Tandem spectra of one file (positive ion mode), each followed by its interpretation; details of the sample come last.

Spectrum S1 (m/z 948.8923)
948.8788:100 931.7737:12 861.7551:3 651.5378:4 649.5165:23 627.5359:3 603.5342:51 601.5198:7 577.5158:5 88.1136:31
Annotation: Ion formula probably C60H118NO6+. RT = 647 s

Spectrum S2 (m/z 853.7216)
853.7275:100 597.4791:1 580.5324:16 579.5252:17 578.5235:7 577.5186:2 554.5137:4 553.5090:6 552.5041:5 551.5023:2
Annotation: The ion is C53H98NaO6+. This ion alone may not settle the call. RT = 670 s

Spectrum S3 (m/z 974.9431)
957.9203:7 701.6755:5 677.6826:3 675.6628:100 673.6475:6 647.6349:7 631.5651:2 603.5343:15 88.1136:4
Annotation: Ion formula probably C63H124NO5+. RT = 719 s.
Peaks: 647.6349 C43H83O3+ | 673.6475 C45H85O3+ | 675.6628 C45H87O3+ | 957.9203 C63H121O5+ loss of NH3

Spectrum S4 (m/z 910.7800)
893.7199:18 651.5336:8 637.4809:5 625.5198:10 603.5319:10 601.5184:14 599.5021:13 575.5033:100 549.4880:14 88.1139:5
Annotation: Ion C58H104NO6+, likely [M+NH4]+ of C58H100O6; structure open. This scan alone may not settle the call. Confidence 0.73. RT = 576 s.
Peaks: 549.4880 C35H65O4+ | 575.5033 C37H67O4+ | 599.5021 C39H67O4+ | 601.5184 C39H69O4+ | 603.5319 C39H71O4+ | 625.5198 C41H69O4+ | 651.5336 C43H71O4+

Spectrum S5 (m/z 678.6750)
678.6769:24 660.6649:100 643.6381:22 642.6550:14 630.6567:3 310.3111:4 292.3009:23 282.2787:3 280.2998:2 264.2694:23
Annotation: A weak lead: Cer 44:1;O2, C44H87NO3, [M+H]+. Confidence 0.66. RT = 555 s.
Peaks: 264.2694 C18H34N+ | 292.3009 C20H38N+ | 642.6550 C44H84NO+ loss of 2 H2O | 643.6381 C44H83O2+ loss of H2O + NH3 | 660.6649 C44H86NO2+ loss of H2O | 678.6769 C44H88NO3+ precursor

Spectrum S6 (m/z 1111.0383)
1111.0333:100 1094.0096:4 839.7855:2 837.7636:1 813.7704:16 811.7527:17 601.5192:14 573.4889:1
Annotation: Ion formula probably C72H136NO6+. RT = 744 s.
Peaks: 811.7527 C54H99O4+ | 813.7704 C54H101O4+ | 839.7855 C56H103O4+ | 1094.0096 C72H133O6+ loss of NH3 | 1111.0333 C72H136NO6+ precursor

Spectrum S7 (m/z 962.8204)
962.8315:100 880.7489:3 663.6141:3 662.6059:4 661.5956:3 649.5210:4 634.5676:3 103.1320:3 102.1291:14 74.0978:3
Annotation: Ion formula probably C62H108NO6+. Likely class: Glycerolipids. Confidence 0.76. RT = 655 s.
Peaks: 634.5676 C44H74O2+• | 649.5210 C43H69O4+ | 661.5956 C46H77O2+ | 662.6059 C42H80NO4+ | 880.7489 C60H98NO3+ loss of C2H10O3

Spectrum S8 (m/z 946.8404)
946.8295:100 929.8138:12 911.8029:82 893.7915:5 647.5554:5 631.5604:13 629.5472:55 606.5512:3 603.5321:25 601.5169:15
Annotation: Ion formula probably C59H112NO7+. RT = 577 s.
Peaks: 601.5169 C39H69O4+ | 603.5321 C39H71O4+ | 629.5472 C41H73O4+ | 893.7915 C59H105O5+ loss of 2 H2O + NH3 | 911.8029 C59H107O6+ loss of H2O + NH3 | 929.8138 C59H109O7+ loss of NH3

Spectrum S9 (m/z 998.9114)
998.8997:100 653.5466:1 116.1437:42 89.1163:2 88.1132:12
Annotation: By mass alone: 116.1437 C7H18N+, 88.1132 C5H14N+. Formula: undetermined. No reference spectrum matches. RT = 625 s

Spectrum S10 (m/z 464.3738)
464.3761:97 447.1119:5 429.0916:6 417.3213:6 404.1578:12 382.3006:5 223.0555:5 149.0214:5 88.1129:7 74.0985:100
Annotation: Ion formula probably C28H50NO4+. This scan alone may not settle the call. RT = 710 s

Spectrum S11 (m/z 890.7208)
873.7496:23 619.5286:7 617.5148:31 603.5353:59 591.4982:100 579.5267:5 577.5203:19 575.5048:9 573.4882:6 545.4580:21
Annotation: Ion C57H96NO6+, likely [M+NH4]+ of C57H92O6; structure open. Confidence 0.90. RT = 574 s.
Peaks: 545.4580 C35H61O4+ | 573.4882 C37H65O4+ | 575.5048 C37H67O4+ | 577.5203 C37H69O4+ | 591.4982 C37H67O5+ | 603.5353 C39H71O4+ | 617.5148 C39H69O5+ | 619.5286 C39H71O5+

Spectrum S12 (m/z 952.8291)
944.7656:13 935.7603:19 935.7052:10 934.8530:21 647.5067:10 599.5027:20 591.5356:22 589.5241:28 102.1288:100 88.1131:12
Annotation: Ion formula probably C61H110NO6+. Likely class: Glycerolipids. Confidence 0.79. RT = 592 s.
Peaks: 591.5356 C38H71O4+ | 599.5027 C39H67O4+

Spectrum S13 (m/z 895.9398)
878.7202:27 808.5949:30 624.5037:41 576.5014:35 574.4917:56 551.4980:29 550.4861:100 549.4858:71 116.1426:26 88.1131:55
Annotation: By mass alone: 116.1426 C7H18N+, 88.1131 C5H14N+. Formula: undetermined. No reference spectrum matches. RT = 613 s

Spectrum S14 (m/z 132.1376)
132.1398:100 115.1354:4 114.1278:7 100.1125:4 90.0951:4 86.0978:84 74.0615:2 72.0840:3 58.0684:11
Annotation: Ion formula probably C7H18NO+. This scan alone may not settle the call. RT = 666 s

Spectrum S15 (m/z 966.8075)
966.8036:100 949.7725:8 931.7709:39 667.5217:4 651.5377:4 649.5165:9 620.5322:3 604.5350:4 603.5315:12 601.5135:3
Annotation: Mass differences fit H2O + NH3 to 931.7709. Formula: undetermined. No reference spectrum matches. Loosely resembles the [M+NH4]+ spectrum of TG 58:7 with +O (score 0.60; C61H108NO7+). RT = 562 s

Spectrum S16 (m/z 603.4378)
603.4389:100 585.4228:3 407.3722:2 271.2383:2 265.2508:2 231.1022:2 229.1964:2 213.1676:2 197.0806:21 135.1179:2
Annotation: By mass alone: 135.1179 C10H15+. Formula: undetermined. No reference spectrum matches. RT = 568 s

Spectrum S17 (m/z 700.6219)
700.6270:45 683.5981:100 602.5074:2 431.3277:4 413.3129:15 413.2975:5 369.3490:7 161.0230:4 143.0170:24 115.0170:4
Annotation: [M+NH4]+ of C42H82O4S; a weak lead is octadecyl 3-(3-octadecoxy-3-oxopropyl)sulfanylpropanoate, CCCCCCCCCCCCCCCCCCOC(=O)CCSCCC(=O)OCCCCCCCCCCCCCCCCCC or something close to it. Confidence 0.51. RT = 596 s.
Peaks: 143.0170 C6H7O2S+ | 683.5981 C42H83O4S+ loss of NH3 | 700.6270 C42H86NO4S+ precursor
Ranked candidates for C42H82O4S [M+NH4]+: octadecyl 3-(3-octadecoxy-3-oxopropyl)sulfanylpropanoate, CCCCCCCCCCCCCCCCCCOC(=O)CCSCCC(=O)OCCCCCCCCCCCCCCCCCC 0.51 | CC(C)CCCCCCCCCCCCCCCOC(=O)CCSCCC(=O)OCCCCCCCCCCCCCCCC(C)C 0.11 | not listed 0.38

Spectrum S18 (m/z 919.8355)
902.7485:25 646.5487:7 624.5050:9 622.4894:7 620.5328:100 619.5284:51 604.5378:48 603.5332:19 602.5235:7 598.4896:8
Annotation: Ion formula probably C57H111N2O6+. This ion alone may not settle the call. RT = 582 s

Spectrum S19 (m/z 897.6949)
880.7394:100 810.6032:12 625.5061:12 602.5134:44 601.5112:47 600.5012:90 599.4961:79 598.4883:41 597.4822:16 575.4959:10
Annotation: The ion is C57H94NaO6+. This ion alone may not settle the call. RT = 589 s

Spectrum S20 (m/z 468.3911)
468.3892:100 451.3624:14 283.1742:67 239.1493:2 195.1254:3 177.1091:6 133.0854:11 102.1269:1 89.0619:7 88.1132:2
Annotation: [M+NH4]+ of C24H50O7; a weak lead is Hexaethylene glycol monododecyl ether, CCCCCCCCCCCCOCCOCCOCCOCCOCCOCCO or something close to it. Likely class: Organooxygen compounds. Confidence 0.51. RT = 692 s.
Peaks: 283.1742 C12H27O7+ | 451.3624 C24H51O7+ loss of NH3 | 468.3892 C24H54NO7+ precursor
Ranked candidates for C24H50O7 [M+NH4]+: Hexaethylene glycol monododecyl ether, CCCCCCCCCCCCOCCOCCOCCOCCOCCOCCO 0.27 | CCCCCCCCCCC(C)OCCOCCOCCOCCOCCOCCO (in silico) 0.04 | CCCCCCCC(CCCC)OCCOCCOCCOCCOCCOCCO 0.03 | not listed 0.66

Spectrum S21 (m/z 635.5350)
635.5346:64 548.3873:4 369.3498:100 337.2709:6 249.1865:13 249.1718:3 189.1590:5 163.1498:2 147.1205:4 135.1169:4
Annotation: Ranked ion formulas (unconfirmed): C38H71N2O5+ (score 0.52, explains 79%). If C38H71N2O5+: fragments: 337.2709 C16H37N2O5+, 249.1865 C16H25O2+, 189.1590 C9H21N2O2+. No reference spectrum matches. RT = 583 s

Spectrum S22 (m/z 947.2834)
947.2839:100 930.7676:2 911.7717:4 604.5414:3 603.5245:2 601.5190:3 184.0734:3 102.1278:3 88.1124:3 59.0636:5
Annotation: By mass alone: 102.1278 C6H16N+, 88.1124 C5H14N+. Formula: undetermined. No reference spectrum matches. RT = 559 s

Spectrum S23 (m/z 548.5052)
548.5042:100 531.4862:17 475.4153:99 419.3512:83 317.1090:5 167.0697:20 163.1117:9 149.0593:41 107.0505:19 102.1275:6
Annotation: [M+NH4]+ of C35H62O3; probably Irganox 1076, CCCCCCCCCCCCCCCCCCOC(=O)CCc1cc(C(C)(C)C)c(O)c(C(C)(C)C)c1 or a near isomer. Likely class: Fatty Acyls. Confidence 0.85. RT = 713 s.
Peaks: 149.0593 C9H9O2+ | 163.1117 C11H15O+ | 167.0697 C9H11O3+ | 419.3512 C27H47O3+ | 475.4153 C31H55O3+ loss of C4H11N | 548.5042 C35H66NO3+ precursor
Ranked candidates for C35H62O3 [M+NH4]+: Irganox 1076, CCCCCCCCCCCCCCCCCCOC(=O)CCc1cc(C(C)(C)C)c(O)c(C(C)(C)C)c1 0.38 | octadecyl 3-(2,3-ditert-butyl-4-hydroxyphenyl)propanoate, CCCCCCCCCCCCCCCCCCOC(=O)CCc1ccc(O)c(C(C)(C)C)c1C(C)(C)C 0.03 | not listed 0.59

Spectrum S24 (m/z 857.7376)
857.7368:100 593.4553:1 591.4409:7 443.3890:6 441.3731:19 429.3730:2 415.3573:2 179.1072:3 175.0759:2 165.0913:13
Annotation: Ion formula probably C58H97O4+. This scan alone may not settle the call. Confidence 0.72. RT = 649 s.
Peaks: 165.0913 C10H13O2+ | 175.0759 C11H11O2+ | 179.1072 C11H15O2+ | 415.3573 C28H47O2+ | 429.3730 C29H49O2+ | 441.3731 C30H49O2+ | 443.3890 C30H51O2+ | 591.4409 C39H59O4+ | 593.4553 C39H61O4+ | 857.7368 C58H97O4+ precursor

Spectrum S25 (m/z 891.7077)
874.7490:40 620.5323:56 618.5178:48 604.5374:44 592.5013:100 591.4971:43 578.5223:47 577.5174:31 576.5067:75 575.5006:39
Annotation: Ion formula probably C55H96NaO7+. RT = 564 s

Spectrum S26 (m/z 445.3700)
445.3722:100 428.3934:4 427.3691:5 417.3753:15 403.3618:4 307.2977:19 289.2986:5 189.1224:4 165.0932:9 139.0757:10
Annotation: Mass differences fit CO to 417.3753, C2H2O to 403.3618. Formula: undetermined. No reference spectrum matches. RT = 588 s

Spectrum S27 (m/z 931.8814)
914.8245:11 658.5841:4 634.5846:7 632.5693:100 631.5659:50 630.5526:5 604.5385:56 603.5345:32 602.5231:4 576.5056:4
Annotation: Ion formula probably C59H115N2O5+. This ion alone may not settle the call. RT = 673 s

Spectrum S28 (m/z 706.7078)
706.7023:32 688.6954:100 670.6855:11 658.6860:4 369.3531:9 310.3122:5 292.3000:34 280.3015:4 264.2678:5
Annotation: A weak lead: Cer 46:1;O2, C46H91NO3, [M+H]+. Confidence 0.50. RT = 578 s.
Peaks: 264.2678 C18H34N+ | 292.3000 C20H38N+ | 310.3122 C20H40NO+ | 369.3531 C27H45+ | 658.6860 C45H88NO+ loss of CH4O2 | 670.6855 C46H88NO+ loss of 2 H2O | 688.6954 C46H90NO2+ loss of H2O | 706.7023 C46H92NO3+ precursor

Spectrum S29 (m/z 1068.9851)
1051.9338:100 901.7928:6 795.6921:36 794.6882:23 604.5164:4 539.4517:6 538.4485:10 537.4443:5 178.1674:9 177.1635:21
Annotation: Ion formula probably C69H130NO6+. RT = 703 s

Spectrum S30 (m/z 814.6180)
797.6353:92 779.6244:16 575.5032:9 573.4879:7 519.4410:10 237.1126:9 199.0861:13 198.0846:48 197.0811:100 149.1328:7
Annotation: By mass alone: 149.1328 C11H17+. Formula: undetermined. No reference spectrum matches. RT = 566 s

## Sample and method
Species: Mus musculus
Run details: method: positive mode; genotype: control (shLacz adenovirus); treatment: 5% ethanol diet, 10 days; material: liver tissue (pooled)
Title: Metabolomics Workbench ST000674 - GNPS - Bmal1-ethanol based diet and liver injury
Tags: Metabolomics Workbench, ST000674, MS analysis
MassIVE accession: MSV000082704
